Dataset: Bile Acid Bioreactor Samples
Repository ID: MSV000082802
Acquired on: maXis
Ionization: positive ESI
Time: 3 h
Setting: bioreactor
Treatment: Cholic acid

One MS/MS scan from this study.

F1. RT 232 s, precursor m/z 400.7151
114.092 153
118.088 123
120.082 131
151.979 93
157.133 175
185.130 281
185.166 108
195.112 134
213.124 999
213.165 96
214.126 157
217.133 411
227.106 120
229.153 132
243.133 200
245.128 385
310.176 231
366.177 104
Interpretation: No annotation.
